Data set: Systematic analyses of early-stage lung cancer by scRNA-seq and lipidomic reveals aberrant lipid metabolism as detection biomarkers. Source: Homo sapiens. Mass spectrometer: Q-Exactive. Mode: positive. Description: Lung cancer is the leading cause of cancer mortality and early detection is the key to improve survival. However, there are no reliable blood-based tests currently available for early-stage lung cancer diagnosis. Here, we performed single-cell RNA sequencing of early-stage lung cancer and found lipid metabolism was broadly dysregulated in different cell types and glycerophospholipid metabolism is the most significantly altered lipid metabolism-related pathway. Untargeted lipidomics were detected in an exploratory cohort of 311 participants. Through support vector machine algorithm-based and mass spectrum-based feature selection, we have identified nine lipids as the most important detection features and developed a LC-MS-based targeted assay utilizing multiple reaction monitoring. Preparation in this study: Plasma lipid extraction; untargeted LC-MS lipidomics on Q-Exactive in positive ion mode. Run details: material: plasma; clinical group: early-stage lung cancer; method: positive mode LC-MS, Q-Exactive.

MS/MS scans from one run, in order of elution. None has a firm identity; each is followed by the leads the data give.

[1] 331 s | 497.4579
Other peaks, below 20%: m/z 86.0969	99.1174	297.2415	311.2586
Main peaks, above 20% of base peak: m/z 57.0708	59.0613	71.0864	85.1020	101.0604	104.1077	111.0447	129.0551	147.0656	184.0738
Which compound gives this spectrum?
Low-mass fragments fit 104.1077 C5H14NO+, 99.1174 C7H15+, 86.0969 C5H12N+, 85.1020 C6H13+, 71.0864 C5H11+, 59.0613 C2H7N2+, 57.0708 C4H9+. Often a marker: 104.1077 (choline); isomers are possible.

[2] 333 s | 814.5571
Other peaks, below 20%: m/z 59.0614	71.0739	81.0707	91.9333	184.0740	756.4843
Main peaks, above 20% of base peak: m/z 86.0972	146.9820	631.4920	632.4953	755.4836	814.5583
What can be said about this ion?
Likely the lipid PC 34:1;O2 (C42H82NO10P, [M+Na]+). (p = 0.79).
Fragment ions: 814.5583 precursor; 755.4836 C39H73NaO10P+; 146.9820 C2H5NaO4P+; 86.0972 C5H12N+; 81.0707 C6H9+

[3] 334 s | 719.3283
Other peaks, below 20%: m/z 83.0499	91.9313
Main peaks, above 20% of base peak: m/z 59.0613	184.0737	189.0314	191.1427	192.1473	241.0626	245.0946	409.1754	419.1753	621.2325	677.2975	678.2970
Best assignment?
Low-mass fragments fit 59.0613 C2H7N2+.

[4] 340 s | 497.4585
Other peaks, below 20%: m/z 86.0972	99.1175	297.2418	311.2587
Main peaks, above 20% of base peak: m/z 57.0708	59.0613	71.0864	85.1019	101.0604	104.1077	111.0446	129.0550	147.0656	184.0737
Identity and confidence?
Low-mass fragments fit 104.1077 C5H14NO+, 99.1175 C7H15+, 86.0972 C5H12N+, 85.1019 C6H13+, 71.0864 C5H11+, 59.0613 C2H7N2+, 57.0708 C4H9+. Often a marker: 104.1077 (choline); isomers are possible.

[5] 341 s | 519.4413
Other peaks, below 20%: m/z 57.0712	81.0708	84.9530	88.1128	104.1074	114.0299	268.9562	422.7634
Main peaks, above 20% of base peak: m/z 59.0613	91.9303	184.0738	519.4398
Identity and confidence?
Low-mass fragments fit 104.1074 C5H14NO+, 88.1128 C5H14N+, 81.0708 C6H9+, 59.0613 C2H7N2+, 57.0712 C4H9+.

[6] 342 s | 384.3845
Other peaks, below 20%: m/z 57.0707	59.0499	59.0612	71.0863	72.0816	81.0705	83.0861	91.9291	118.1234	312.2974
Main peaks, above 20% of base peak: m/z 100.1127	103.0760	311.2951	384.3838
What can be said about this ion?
Tentatively Diethylaminoethyl stearate, CCCCCCCCCCCCCCCCCC(=O)OCCN(CC)CC or a related isomer (C24H49NO2, [M+H]+). Likely class: Fatty Acyls. (p = 0.59).
Fragment ions: 384.3838 precursor; 311.2951 C20H39O2+; 118.1234 C6H16NO+; 103.0760 C5H11O2+; 100.1127 C6H14N+; 83.0861 C6H11+; 81.0705 C6H9+; 72.0816 C4H10N+; 71.0863 C5H11+; 59.0499 C3H7O+; 57.0707 C4H9+
Chance of each structure for C24H49NO2 [M+H]+: Diethylaminoethyl stearate, CCCCCCCCCCCCCCCCCC(=O)OCCN(CC)CC: 0.59; none of these: 0.41

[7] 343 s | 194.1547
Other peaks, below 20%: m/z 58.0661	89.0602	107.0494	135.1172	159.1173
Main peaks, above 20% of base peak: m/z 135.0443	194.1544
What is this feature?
Likely formula C12H19NO ([M+H]+, ion C12H20NO+).

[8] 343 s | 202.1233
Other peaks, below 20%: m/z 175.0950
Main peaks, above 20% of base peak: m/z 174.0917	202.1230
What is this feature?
[M+H]+ of C13H15NO; best candidate, uncertain: 6-ethoxy-2,4-dimethylquinoline, CCOc1ccc2nc(C)cc(C)c2c1. (p = 0.66).
Fragment ions: 202.1230 precursor; 174.0917 C11H12NO+
Chance of each structure for C13H15NO [M+H]+: 6-ethoxy-2,4-dimethylquinoline, CCOc1ccc2nc(C)cc(C)c2c1: 0.66; none of these: 0.34

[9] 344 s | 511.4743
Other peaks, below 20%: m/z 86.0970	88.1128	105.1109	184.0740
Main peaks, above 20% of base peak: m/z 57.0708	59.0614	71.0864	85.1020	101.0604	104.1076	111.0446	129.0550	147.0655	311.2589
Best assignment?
Low-mass fragments fit 104.1076 C5H14NO+, 88.1128 C5H14N+, 86.0970 C5H12N+, 85.1020 C6H13+, 71.0864 C5H11+, 59.0614 C2H7N2+, 57.0708 C4H9+. Often a marker: 104.1076 (choline); isomers are possible.

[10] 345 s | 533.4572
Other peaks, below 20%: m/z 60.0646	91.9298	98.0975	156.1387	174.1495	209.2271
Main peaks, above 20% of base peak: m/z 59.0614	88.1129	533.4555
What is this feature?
Ion formula C32H62NaO4+; adduct and structure open. This ion alone may not settle the call. Much of the strong signal is not assigned to this ion.

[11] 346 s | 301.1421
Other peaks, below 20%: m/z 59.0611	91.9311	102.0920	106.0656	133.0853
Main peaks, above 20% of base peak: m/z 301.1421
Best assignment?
Low-mass fragments fit 106.0656 C7H8N+, 59.0611 C2H7N2+.

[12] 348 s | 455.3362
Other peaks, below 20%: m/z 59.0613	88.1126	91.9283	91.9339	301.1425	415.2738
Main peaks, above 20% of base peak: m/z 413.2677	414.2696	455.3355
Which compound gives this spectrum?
Low-mass fragments fit 88.1126 C5H14N+, 59.0613 C2H7N2+.

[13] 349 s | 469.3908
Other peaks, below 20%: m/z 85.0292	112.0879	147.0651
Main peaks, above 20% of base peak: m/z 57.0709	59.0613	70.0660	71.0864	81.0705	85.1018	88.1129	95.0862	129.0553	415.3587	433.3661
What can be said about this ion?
Low-mass fragments fit 95.0862 C7H11+, 88.1129 C5H14N+, 85.1018 C6H13+, 85.0292 C4H5O2+, 81.0705 C6H9+, 71.0864 C5H11+, 70.0660 C4H8N+, 59.0613 C2H7N2+, 57.0709 C4H9+. Often a marker: 70.0660 (proline immonium); isomers are possible.

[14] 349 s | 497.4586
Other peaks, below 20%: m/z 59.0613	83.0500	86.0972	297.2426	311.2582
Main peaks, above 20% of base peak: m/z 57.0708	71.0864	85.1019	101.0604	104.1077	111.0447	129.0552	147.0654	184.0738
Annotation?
Low-mass fragments fit 104.1077 C5H14NO+, 86.0972 C5H12N+, 85.1019 C6H13+, 71.0864 C5H11+, 59.0613 C2H7N2+, 57.0708 C4H9+. Often a marker: 104.1077 (choline); isomers are possible.

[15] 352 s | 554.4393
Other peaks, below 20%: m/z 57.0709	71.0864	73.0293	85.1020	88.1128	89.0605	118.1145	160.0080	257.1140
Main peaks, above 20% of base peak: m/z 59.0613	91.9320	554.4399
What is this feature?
Low-mass fragments fit 89.0605 C4H9O2+, 88.1128 C5H14N+, 85.1020 C6H13+, 73.0293 C3H5O2+, 71.0864 C5H11+, 59.0613 C2H7N2+, 57.0709 C4H9+. Often a marker: 89.0605 (polyethylene glycol unit); isomers are possible.

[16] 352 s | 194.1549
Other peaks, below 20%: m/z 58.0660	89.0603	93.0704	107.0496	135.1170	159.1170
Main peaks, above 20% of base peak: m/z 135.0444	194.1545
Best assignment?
Likely formula C12H19NO ([M+H]+, ion C12H20NO+).

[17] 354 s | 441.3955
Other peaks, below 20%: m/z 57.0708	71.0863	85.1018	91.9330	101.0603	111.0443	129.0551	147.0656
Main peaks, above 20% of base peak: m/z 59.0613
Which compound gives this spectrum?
Likely formula C27H52O4 ([M+H]+, ion C27H53O4+). Much of the strong signal is not assigned to this ion.

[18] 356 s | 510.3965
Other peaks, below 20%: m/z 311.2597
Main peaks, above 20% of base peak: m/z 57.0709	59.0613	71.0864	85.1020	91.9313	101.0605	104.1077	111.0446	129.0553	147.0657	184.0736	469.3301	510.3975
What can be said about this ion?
Low-mass fragments fit 104.1077 C5H14NO+, 85.1020 C6H13+, 71.0864 C5H11+, 59.0613 C2H7N2+, 57.0709 C4H9+. Often a marker: 104.1077 (choline); isomers are possible.

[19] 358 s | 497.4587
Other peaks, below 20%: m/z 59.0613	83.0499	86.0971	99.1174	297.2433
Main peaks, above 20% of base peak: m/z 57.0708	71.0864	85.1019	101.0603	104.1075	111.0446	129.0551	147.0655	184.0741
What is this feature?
Low-mass fragments fit 104.1075 C5H14NO+, 99.1174 C7H15+, 86.0971 C5H12N+, 85.1019 C6H13+, 71.0864 C5H11+, 59.0613 C2H7N2+, 57.0708 C4H9+. Often a marker: 104.1075 (choline); isomers are possible.

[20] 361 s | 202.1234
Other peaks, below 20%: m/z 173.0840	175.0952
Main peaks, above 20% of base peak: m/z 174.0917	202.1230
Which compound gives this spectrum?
[M+H]+ of C13H15NO; best candidate, uncertain: 6-ethoxy-2,4-dimethylquinoline, CCOc1ccc2nc(C)cc(C)c2c1. (p = 0.66).
Fragment ions: 202.1230 precursor; 174.0917 C11H12NO+
Chance of each structure for C13H15NO [M+H]+: 6-ethoxy-2,4-dimethylquinoline, CCOc1ccc2nc(C)cc(C)c2c1: 0.66; none of these: 0.34

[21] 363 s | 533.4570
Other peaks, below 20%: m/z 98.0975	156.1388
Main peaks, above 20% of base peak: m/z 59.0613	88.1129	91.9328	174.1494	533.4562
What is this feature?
Ion formula C32H62NaO4+; adduct and structure open. This ion alone may not settle the call. Much of the strong signal is not assigned to this ion.

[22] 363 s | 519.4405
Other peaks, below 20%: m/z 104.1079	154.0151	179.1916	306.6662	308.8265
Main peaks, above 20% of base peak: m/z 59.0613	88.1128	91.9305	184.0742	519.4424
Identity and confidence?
Ion formula C31H60NaO4+; adduct and structure open. This ion alone may not settle the call. Much of the strong signal is not assigned to this ion.

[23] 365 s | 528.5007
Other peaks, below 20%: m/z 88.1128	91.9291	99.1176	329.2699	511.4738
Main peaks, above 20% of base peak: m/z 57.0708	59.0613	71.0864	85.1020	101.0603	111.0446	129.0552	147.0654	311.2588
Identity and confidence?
Likely formula C32H62O4 ([M+NH4]+, ion C32H66NO4+). Likely class: Fatty Acyls. (p = 0.90).
Fragment ions: 511.4738 C32H63O4+; 329.2699 C19H37O4+; 147.0654 C6H11O4+; 129.0552 C6H9O3+; 111.0446 C6H7O2+; 101.0603 C5H9O2+; 99.1176 C7H15+; 85.1020 C6H13+; 71.0864 C5H11+; 57.0708 C4H9+
Chance of each structure for C32H62O4 [M+NH4]+: bis(11-methyldodecyl) hexanedioate, CC(C)CCCCCCCCCCOC(=O)CCCCC(=O)OCCCCCCCCCCC(C)C: 0.16; ditridecyl hexanedioate, CCCCCCCCCCCCCOC(=O)CCCCC(=O)OCCCCCCCCCCCCC: 0.12; none of these: 0.72

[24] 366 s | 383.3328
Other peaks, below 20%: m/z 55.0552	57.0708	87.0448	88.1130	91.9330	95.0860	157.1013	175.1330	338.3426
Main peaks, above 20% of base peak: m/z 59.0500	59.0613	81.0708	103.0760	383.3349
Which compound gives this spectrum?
Low-mass fragments fit 95.0860 C7H11+, 88.1130 C5H14N+, 87.0448 C4H7O2+, 81.0708 C6H9+, 59.0613 C2H7N2+, 59.0500 C3H7O+, 57.0708 C4H9+, 55.0552 C4H7+.

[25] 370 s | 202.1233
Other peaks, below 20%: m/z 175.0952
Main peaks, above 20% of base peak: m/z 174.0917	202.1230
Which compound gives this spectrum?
[M+H]+ of C13H15NO; best candidate, uncertain: 6-ethoxy-2,4-dimethylquinoline, CCOc1ccc2nc(C)cc(C)c2c1. Likely class: Quinolines and derivatives. (p = 0.67).
Fragment ions: 202.1230 precursor; 174.0917 C11H12NO+
Chance of each structure for C13H15NO [M+H]+: 6-ethoxy-2,4-dimethylquinoline, CCOc1ccc2nc(C)cc(C)c2c1: 0.67; none of these: 0.33

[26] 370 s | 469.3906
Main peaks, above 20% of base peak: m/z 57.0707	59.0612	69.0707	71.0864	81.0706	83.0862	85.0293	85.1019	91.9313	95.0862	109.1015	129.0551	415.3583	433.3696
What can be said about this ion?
Ion formula probably C28H53O5+. This scan alone may not settle the call. (p = 0.62).
Fragment ions: 433.3696 C28H49O3+; 415.3583 C28H47O2+; 129.0551 C6H9O3+; 109.1015 C8H13+; 95.0862 C7H11+; 85.1019 C6H13+; 85.0293 C4H5O2+; 83.0862 C6H11+; 81.0706 C6H9+; 71.0864 C5H11+; 69.0707 C5H9+; 57.0707 C4H9+

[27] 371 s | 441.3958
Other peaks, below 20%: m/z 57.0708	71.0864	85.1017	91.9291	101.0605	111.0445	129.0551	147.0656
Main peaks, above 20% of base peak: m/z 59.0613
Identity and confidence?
Likely formula C27H52O4 ([M+H]+, ion C27H53O4+). Much of the strong signal is not assigned to this ion.

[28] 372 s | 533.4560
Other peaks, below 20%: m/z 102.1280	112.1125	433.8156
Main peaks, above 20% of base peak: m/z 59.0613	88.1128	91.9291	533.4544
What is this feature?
Ion formula C32H62NaO4+; adduct and structure open. This ion alone may not settle the call. Much of the strong signal is not assigned to this ion.

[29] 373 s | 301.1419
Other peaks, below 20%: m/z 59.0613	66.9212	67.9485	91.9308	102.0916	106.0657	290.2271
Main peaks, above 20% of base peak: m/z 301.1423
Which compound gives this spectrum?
Low-mass fragments fit 106.0657 C7H8N+, 59.0613 C2H7N2+.
